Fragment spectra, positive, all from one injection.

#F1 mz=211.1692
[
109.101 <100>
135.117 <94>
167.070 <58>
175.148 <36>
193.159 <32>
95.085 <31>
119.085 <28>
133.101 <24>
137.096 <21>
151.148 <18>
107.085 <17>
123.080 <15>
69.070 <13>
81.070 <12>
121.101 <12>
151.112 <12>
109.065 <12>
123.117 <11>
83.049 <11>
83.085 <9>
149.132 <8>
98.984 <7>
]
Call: Ion C13H23O2+, likely [M+H]+ of C13H22O2; structure open. (p = 0.83). Eluted at 209 s.
Annotated peaks: 193.159 C13H21O+ (H2O lost); 175.148 C13H19+ (2 H2O lost); 151.148 C11H19+ (C2H4O2 lost); 151.112 C10H15O+ (C3H8O lost); 149.132 C11H17+ (C2H6O2 lost); 137.096 C9H13O+ (C4H10O lost); 135.117 C10H15+ (C3H8O2 lost); 133.101 C10H13+ (C3H10O2 lost); 123.117 C9H15+ (C4H8O2 lost); 123.080 C8H11O+ (C5H12O lost); 121.101 C9H13+ (C4H10O2 lost); 109.101 C8H13+ (C5H10O2 lost); 109.065 C7H9O+ (C6H14O lost); 107.085 C8H11+ (C5H12O2 lost); 95.085 C7H11+ (C6H12O2 lost); 83.085 C6H11+ (C7H12O2 lost); 83.049 C5H7O+ (C8H16O lost); 81.070 C6H9+ (C7H14O2 lost); 69.070 C5H9+ (C8H14O2 lost)

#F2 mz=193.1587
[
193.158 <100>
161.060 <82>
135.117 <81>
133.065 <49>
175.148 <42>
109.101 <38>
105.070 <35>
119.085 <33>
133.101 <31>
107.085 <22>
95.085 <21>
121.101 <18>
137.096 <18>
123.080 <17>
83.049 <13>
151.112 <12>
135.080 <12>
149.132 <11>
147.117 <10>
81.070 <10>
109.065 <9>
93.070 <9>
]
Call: Composition C13H21O+; not identified further. (p = 1.00). Eluted at 209 s.
Annotated peaks: 193.158 C13H21O+ (precursor); 175.148 C13H19+ (H2O lost); 151.112 C10H15O+ (C3H6 lost); 149.132 C11H17+ (C2H4O lost); 147.117 C11H15+ (C2H6O lost); 137.096 C9H13O+ (C4H8 lost); 135.117 C10H15+ (C3H6O lost); 135.080 C9H11O+ (C4H10 lost); 133.101 C10H13+ (C3H8O lost); 123.080 C8H11O+ (C5H10 lost); 121.101 C9H13+ (C4H8O lost); 119.085 C9H11+ (C4H10O lost); 109.101 C8H13+ (C5H8O lost); 109.065 C7H9O+ (C6H12 lost); 107.085 C8H11+ (C5H10O lost); 105.070 C8H9+ (C5H12O lost); 95.085 C7H11+ (C6H10O lost); 93.070 C7H9+ (C6H12O lost); 83.049 C5H7O+ (C8H14 lost); 81.070 C6H9+ (C7H12O lost)

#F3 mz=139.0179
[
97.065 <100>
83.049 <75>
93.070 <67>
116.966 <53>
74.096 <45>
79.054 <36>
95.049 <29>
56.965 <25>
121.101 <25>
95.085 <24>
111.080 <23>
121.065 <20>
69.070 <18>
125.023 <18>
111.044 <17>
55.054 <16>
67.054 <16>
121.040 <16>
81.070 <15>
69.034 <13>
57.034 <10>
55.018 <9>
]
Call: Low-mass fragments fit 57.034 C3H5O+, 55.054 C4H7+. Eluted at 210 s.

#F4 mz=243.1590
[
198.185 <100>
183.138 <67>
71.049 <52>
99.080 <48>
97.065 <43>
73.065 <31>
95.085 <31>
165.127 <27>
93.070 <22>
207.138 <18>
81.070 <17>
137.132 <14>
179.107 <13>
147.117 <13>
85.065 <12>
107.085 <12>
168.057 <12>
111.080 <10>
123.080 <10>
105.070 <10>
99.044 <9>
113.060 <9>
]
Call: Ion C13H23O4+, likely [M+H]+ of C13H22O4; structure open. (p = 0.94). Eluted at 210 s.
Annotated peaks: 207.138 C13H19O2+ (2 H2O lost); 183.138 C11H19O2+ (C2H4O2 lost); 179.107 C11H15O2+ (C2H8O2 lost); 165.127 C11H17O+ (C2H6O3 lost); 147.117 C11H15+ (C2H8O4 lost); 137.132 C10H17+ (C3H6O4 lost); 123.080 C8H11O+ (C5H12O3 lost); 113.060 C6H9O2+ (C7H14O2 lost); 111.080 C7H11O+ (C6H12O3 lost); 107.085 C8H11+ (C5H12O4 lost); 105.070 C8H9+ (C5H14O4 lost); 99.080 C6H11O+ (C7H12O3 lost); 99.044 C5H7O2+ (C8H16O2 lost); 97.065 C6H9O+ (C7H14O3 lost); 95.085 C7H11+ (C6H12O4 lost); 93.070 C7H9+ (C6H14O4 lost); 85.065 C5H9O+ (C8H14O3 lost); 81.070 C6H9+ (C7H14O4 lost); 73.065 C4H9O+ (C9H14O3 lost); 71.049 C4H7O+ (C9H16O3 lost)

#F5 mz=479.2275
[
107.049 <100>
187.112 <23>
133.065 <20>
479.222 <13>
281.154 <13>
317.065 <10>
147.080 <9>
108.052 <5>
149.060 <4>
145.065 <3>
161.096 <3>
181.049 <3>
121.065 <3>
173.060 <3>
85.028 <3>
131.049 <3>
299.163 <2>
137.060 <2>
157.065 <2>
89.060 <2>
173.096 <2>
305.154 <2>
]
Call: [M+H]+ of C25H34O9; a weak lead is OCC1OC(OC(CCc2ccc(O)cc2)CC(O)CCc2ccc(O)cc2)C(O)C(O)C1O or something close to it. (p = 0.59). Eluted at 211 s.
Candidates for C25H34O9 [M+H]+, with the chance of each: OCC1OC(OC(CCc2ccc(O)cc2)CC(O)CCc2ccc(O)cc2)C(O)C(O)C1O 0.59; OCC1OC(OC(CCCCc2ccc(O)c(O)c2)CCc2ccc(O)cc2)C(O)C(O)C1O 0.05; something else 0.36
Annotated peaks: 479.222 C25H35O9+ (precursor); 281.154 C19H21O2+ (C6H14O7 lost); 187.112 C13H15O+; 149.060 C9H9O2+; 147.080 C10H11O+; 133.065 C9H9O+; 107.049 C7H7O+

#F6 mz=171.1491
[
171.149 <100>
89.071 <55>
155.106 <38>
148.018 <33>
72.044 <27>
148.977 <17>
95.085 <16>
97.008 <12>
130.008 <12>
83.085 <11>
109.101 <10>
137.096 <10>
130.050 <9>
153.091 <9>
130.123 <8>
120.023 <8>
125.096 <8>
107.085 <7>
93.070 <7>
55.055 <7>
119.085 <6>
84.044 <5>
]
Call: Ion C9H19N2O+, likely [M+H]+ of C9H18N2O; structure open. (p = 0.83). Eluted at 211 s.
Annotated peaks: 171.149 C9H19N2O+ (precursor); 130.123 C7H16NO+ (C2H3N lost); 125.096 C8H13O+ (CH6N2 lost); 109.101 C8H13+ (CH6N2O lost); 107.085 C8H11+ (CH8N2O lost); 95.085 C7H11+ (C2H8N2O lost); 93.070 C7H9+ (C2H10N2O lost); 89.071 C3H9N2O+ (C6H10 lost); 84.044 C4H6NO+ (C5H13N lost); 83.085 C6H11+ (C3H8N2O lost); 72.044 C3H6NO+ (C6H13N lost); 55.055 C4H7+ (C5H12N2O lost)

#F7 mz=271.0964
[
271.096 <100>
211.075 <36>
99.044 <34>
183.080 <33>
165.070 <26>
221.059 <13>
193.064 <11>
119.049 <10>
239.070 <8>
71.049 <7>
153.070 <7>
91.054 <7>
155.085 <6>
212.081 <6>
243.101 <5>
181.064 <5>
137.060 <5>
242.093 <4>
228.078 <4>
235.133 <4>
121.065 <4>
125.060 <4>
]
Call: [M+H]+ of C16H14O4; a weak lead is COc1cc(C=Cc2ccc(O)c(C=O)c2)ccc1O or something close to it. Class: Stilbenes. (p = 0.50). Eluted at 211 s.
Candidates for C16H14O4 [M+H]+, with the chance of each: COc1cc(C=Cc2ccc(O)c(C=O)c2)ccc1O 0.12; COc1cc(C=Cc2ccc(O)cc2)cc(C=O)c1O (in silico) 0.05; something else 0.83
Annotated peaks: 271.096 C16H15O4+ (precursor); 243.101 C15H15O3+ (CO lost); 242.093 C15H14O3+•; 239.070 C15H11O3+ (CH4O lost); 228.078 C14H12O3+•; 221.059 C15H9O2+ (CH6O2 lost); 211.075 C14H11O2+ (C2H4O2 lost); 193.064 C14H9O+ (C2H6O3 lost); 183.080 C13H11O+ (C3H4O3 lost); 181.064 C13H9O+ (C3H6O3 lost); 165.070 C13H9+ (C3H6O4 lost); 155.085 C12H11+ (C4H4O4 lost); 153.070 C12H9+ (C4H6O4 lost); 137.060 C8H9O2+ (C8H6O2 lost); 125.060 C7H9O2+ (C9H6O2 lost); 121.065 C8H9O+ (C8H6O3 lost); 119.049 C8H7O+ (C8H8O3 lost); 99.044 C5H7O2+ (C11H8O2 lost); 91.054 C7H7+ (C9H8O4 lost); 71.049 C4H7O+

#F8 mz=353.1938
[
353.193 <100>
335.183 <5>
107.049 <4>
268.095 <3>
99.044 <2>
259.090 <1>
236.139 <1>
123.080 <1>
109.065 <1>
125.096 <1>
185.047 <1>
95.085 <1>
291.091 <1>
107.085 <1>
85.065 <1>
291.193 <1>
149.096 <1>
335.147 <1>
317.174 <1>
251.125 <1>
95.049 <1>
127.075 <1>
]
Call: Best ion formula, uncertain: C17H30NaO6+. Another ion of the same compound would help confirm this. (p = 0.82). Eluted at 213 s.
Annotated peaks: 353.193 C17H30NaO6+ (precursor); 335.183 C17H28NaO5+ (H2O lost); 291.193 C16H28NaO3+ (CH2O3 lost); 251.125 C12H20NaO4+ (C5H10O2 lost); 149.096 C10H13O+; 127.075 C7H11O2+; 125.096 C8H13O+; 123.080 C8H11O+; 109.065 C7H9O+; 107.085 C8H11+; 107.049 C7H7O+; 99.044 C5H7O2+; 95.085 C7H11+; 95.049 C6H7O+; 85.065 C5H9O+

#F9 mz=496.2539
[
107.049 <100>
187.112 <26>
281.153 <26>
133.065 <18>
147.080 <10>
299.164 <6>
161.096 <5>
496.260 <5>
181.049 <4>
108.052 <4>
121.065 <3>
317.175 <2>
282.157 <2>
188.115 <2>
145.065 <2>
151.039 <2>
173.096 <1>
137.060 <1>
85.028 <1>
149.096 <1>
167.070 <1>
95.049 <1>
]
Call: [M+NH4]+ of C25H34O9; a weak lead is OCC1OC(OC(CCc2ccc(O)cc2)CC(O)CCc2ccc(O)cc2)C(O)C(O)C1O or something close to it. (p = 0.52). Eluted at 213 s.
Candidates for C25H34O9 [M+NH4]+, with the chance of each: OCC1OC(OC(CCc2ccc(O)cc2)CC(O)CCc2ccc(O)cc2)C(O)C(O)C1O 0.52; OCC1OC(OC(CCc2ccc(O)cc2)C(O)CCCc2ccc(O)cc2)C(O)C(O)C1O 0.06; something else 0.42
Annotated peaks: 496.260 C25H38NO9+ (precursor); 299.164 C19H23O3+ (C6H15NO6 lost); 187.112 C13H15O+; 181.049 C9H9O4+; 161.096 C11H13O+; 147.080 C10H11O+; 133.065 C9H9O+; 107.049 C7H7O+

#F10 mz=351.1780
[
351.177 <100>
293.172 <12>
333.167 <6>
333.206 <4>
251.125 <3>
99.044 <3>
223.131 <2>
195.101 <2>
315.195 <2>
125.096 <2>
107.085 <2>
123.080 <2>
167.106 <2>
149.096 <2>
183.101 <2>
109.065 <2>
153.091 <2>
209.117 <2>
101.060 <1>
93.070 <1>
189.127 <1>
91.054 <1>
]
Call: Best ion formula, uncertain: C17H28NaO6+. (p = 0.63). Eluted at 214 s.
Annotated peaks: 351.177 C17H28NaO6+ (precursor); 333.167 C17H26NaO5+ (H2O lost); 293.172 C15H26NaO4+ (C2H2O2 lost); 251.125 C12H20NaO4+ (C5H8O2 lost); 223.131 C11H20NaO3+ (C6H8O3 lost); 209.117 C12H17O3+ (C5H11NaO3 lost); 195.101 C11H15O3+ (C6H13NaO3 lost); 189.127 C13H17O+ (C4H11NaO5 lost); 183.101 C10H15O3+ (C7H13NaO3 lost); 167.106 C10H15O2+ (C7H13NaO4 lost); 153.091 C9H13O2+ (C8H15NaO4 lost); 149.096 C10H13O+; 125.096 C8H13O+; 123.080 C8H11O+; 109.065 C7H9O+; 107.085 C8H11+; 101.060 C5H9O2+; 99.044 C5H7O2+; 93.070 C7H9+; 91.054 C7H7+

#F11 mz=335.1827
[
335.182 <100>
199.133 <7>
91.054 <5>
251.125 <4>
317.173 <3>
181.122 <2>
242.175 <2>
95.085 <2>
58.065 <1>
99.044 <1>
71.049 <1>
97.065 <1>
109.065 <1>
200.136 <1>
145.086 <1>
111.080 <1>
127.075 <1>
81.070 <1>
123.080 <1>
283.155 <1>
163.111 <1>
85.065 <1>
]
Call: Ion C17H28NaO5+, likely [M+Na]+ of C17H28O5; structure open. This scan alone may not settle the call. (p = 0.87). Eluted at 214 s.
Annotated peaks: 335.182 C17H28NaO5+ (precursor); 283.155 C15H23O5+ (C2H5Na lost); 251.125 C12H20NaO4+ (C5H8O lost); 199.133 C11H19O3+ (C6H9NaO2 lost); 181.122 C11H17O2+ (C6H11NaO3 lost); 163.111 C11H15O+ (C6H13NaO4 lost); 145.086 C7H13O3+ (C10H15NaO2 lost); 127.075 C7H11O2+; 123.080 C8H11O+; 111.080 C7H11O+; 109.065 C7H9O+; 99.044 C5H7O2+; 97.065 C6H9O+; 95.085 C7H11+; 91.054 C7H7+; 85.065 C5H9O+; 81.070 C6H9+; 71.049 C4H7O+

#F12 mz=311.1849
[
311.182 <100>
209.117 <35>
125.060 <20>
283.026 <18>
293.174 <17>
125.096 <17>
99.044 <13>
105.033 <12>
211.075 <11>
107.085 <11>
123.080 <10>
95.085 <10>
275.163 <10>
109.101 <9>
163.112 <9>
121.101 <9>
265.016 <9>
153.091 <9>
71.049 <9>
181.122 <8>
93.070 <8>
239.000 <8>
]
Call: Mass differences fit H2O to 293.174, 2 H2O to 275.163. Low-mass fragments fit 163.112 C11H15O+, 125.096 C8H13O+, 125.060 C7H9O2+, 123.080 C8H11O+, 121.101 C9H13+, 109.101 C8H13+, 107.085 C8H11+, 99.044 C5H7O2+, 95.085 C7H11+, 93.070 C7H9+, 71.049 C4H7O+. Eluted at 216 s.

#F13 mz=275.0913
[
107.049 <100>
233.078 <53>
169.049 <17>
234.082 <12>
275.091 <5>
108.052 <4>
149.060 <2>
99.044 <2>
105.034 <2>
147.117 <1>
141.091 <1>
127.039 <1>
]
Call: Likely phloretin, O=C(CCc1ccc(O)cc1)c1c(O)cc(O)cc1O (C15H14O5, [M+H]+). (p = 0.90). Eluted at 216 s.
Candidates for C15H14O5 [M+H]+, with the chance of each: phloretin, O=C(CCc1ccc(O)cc1)c1c(O)cc(O)cc1O 0.90; something else 0.10
Annotated peaks: 275.091 C15H15O5+ (precursor); 169.049 C8H9O4+ (C7H6O lost); 107.049 C7H7O+ hydroxybenzyl

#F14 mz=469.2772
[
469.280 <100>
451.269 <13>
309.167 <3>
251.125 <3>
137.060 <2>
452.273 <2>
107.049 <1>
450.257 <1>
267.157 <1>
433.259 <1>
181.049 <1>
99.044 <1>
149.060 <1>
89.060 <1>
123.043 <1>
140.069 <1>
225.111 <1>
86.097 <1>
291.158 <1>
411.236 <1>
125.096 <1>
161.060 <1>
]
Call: Ion C23H42NaO8+, likely [M+Na]+ of C23H42O8; structure open. Eluted at 217 s.

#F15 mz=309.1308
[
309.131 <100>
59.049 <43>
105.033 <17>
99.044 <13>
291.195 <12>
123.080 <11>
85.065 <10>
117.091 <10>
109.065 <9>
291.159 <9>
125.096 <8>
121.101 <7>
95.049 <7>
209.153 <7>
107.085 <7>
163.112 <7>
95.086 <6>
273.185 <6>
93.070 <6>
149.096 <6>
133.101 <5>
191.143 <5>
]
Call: Best ion formula, uncertain: C14H22NaO6+. (p = 0.57). Eluted at 217 s.
Annotated peaks: 309.131 C14H22NaO6+ (precursor); 191.143 C13H19O+ (CH3NaO5 lost); 163.112 C11H15O+ (C3H7NaO5 lost); 149.096 C10H13O+ (C4H9NaO5 lost); 133.101 C10H13+ (C4H9NaO6 lost); 125.096 C8H13O+ (C6H9NaO5 lost); 123.080 C8H11O+ (C6H11NaO5 lost); 121.101 C9H13+ (C5H9NaO6 lost); 117.091 C6H13O2+ (C8H9NaO4 lost); 109.065 C7H9O+; 107.085 C8H11+; 105.033 C7H5O+; 99.044 C5H7O2+; 95.086 C7H11+; 95.049 C6H7O+; 93.070 C7H9+; 85.065 C5H9O+; 59.049 C3H7O+

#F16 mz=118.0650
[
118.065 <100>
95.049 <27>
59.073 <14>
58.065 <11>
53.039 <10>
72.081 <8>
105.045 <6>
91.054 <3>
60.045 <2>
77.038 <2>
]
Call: Composition C8H8N+; not identified further. Eluted at 217 s.

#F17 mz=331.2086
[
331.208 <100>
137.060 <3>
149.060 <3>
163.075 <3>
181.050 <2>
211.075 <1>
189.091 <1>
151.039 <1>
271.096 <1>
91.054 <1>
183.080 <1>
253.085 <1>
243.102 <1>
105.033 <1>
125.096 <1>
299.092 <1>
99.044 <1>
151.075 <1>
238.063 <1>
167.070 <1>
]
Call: Composition C15H32NaO6+; not identified further. Another ion of the same compound would help confirm this. Eluted at 218 s.

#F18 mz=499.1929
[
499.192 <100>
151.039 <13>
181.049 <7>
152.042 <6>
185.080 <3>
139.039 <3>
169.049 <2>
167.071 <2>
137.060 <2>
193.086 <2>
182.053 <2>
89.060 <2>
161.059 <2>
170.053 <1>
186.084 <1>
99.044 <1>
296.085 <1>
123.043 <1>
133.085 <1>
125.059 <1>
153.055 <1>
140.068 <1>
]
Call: [M+Na]+ of C25H32O9; probably O=C(CCc1ccc(O)cc1)CC(CCc1ccc(O)cc1)OC1OC(CO)C(O)C(O)C1O or a near isomer. Class: Diarylheptanoids. Another ion of the same compound would help confirm this. (p = 0.74). Eluted at 219 s.
Annotated peaks: 499.192 C25H32NaO9+ (precursor); 193.086 C11H13O3+; 185.080 C9H13O4+; 181.049 C9H9O4+; 169.049 C8H9O4+; 167.071 C9H11O3+; 161.059 C10H9O2+; 153.055 C8H9O3+; 151.039 C8H7O3+; 139.039 C7H7O3+; 137.060 C8H9O2+; 133.085 C6H13O3+; 125.059 C7H9O2+; 99.044 C5H7O2+; 89.060 C4H9O2+

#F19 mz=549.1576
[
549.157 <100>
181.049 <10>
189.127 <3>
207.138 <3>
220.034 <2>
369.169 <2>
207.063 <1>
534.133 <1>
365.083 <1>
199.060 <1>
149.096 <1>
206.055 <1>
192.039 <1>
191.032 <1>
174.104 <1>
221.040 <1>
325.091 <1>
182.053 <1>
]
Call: [M+Na]+ of C24H30O13; a weak lead is COc1cc(C(=O)OCC2OC(Oc3cc(OC)c(OC)c(OC)c3)C(O)C(O)C2O)cc(OC)c1O or something close to it. Class: Tannins. (p = 0.52). Eluted at 220 s.
Candidates for C24H30O13 [M+Na]+, with the chance of each: COc1cc(C(=O)OCC2OC(Oc3cc(OC)c(OC)c(OC)c3)C(O)C(O)C2O)cc(OC)c1O 0.19; COc1cc(OC)c(OC2OC(COC(=O)c3cc(OC)c(O)c(OC)c3)C(O)C(O)C2O)c(OC)c1 (in silico) 0.03; something else 0.78
Annotated peaks: 549.157 C24H30NaO13+ (precursor); 369.169 C22H25O5+ (C2H5NaO8 lost); 365.083 C15H18NaO9+ (C9H12O4 lost); 325.091 C15H17O8+; 220.034 C9H9NaO5+•; 207.138 C13H19O2+; 207.063 C9H12NaO4+; 199.060 C9H11O5+; 191.032 C8H8NaO4+; 189.127 C13H17O+; 181.049 C9H9O4+; 149.096 C10H13O+

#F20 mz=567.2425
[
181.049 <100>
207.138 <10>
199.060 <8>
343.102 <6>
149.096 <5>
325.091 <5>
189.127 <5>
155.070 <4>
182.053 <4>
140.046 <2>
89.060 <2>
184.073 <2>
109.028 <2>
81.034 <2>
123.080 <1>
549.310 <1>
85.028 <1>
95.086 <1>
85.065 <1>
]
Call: Best ion formula, uncertain: C28H39O12+. (p = 0.83). Eluted at 221 s.
Annotated peaks: 343.102 C15H19O9+; 325.091 C15H17O8+; 207.138 C13H19O2+; 199.060 C9H11O5+; 189.127 C13H17O+; 181.049 C9H9O4+; 155.070 C8H11O3+; 149.096 C10H13O+

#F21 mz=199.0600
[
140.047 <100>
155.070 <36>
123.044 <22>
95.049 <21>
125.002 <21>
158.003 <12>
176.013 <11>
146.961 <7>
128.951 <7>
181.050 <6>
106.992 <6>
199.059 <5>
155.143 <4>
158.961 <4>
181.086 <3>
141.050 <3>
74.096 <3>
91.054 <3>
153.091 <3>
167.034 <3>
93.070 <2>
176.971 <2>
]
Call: [M+H]+ of C9H10O5; a weak lead is Syringic acid, COc1cc(C(=O)O)cc(OC)c1O or something close to it. Class: Benzene and substituted derivatives. (p = 0.52). Eluted at 223 s.
Candidates for C9H10O5 [M+H]+, with the chance of each: Syringic acid, COc1cc(C(=O)O)cc(OC)c1O 0.40; 3-Hydroxy-4,5-dimethoxybenzoic acid, COc1cc(C(=O)O)cc(O)c1OC 0.18; something else 0.42
Annotated peaks: 199.059 C9H11O5+ (precursor); 181.050 C9H9O4+ (H2O lost); 155.070 C8H11O3+ (CO2 lost); 140.047 C7H8O3+•; 123.044 C7H7O2+ (C2H4O3 lost); 95.049 C6H7O+ (C3H4O4 lost)

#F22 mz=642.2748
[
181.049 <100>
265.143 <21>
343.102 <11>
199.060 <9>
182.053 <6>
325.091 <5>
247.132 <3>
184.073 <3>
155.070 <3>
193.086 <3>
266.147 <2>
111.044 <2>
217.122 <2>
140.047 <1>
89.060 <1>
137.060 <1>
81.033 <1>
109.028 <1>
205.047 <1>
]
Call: [M+NH4]+ of C30H40O14; a weak lead is COc1cc(C(=O)OCC2OC(OC3CC4(C)COC(C)(C3)C4(O)C=CC(C)=CC(=O)O)C(O)C(O)C2O)cc(OC)c1O or something close to it. (p = 0.57). Eluted at 224 s.
Candidates for C30H40O14 [M+NH4]+, with the chance of each: COc1cc(C(=O)OCC2OC(OC3CC4(C)COC(C)(C3)C4(O)C=CC(C)=CC(=O)O)C(O)C(O)C2O)cc(OC)c1O 0.57; something else 0.43
Annotated peaks: 343.102 C15H19O9+; 325.091 C15H17O8+; 265.143 C15H21O4+; 199.060 C9H11O5+; 181.049 C9H9O4+

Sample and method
Source given for the study: built environment
MS platform: Q Exactive
Extract: 50% ethanol
Setting: research building
Material: plastic surface swab
Surface location: buildingMap
Method: C18 positive ESI Q Exactive Plus
Project: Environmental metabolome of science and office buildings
Tags: built environment
Repository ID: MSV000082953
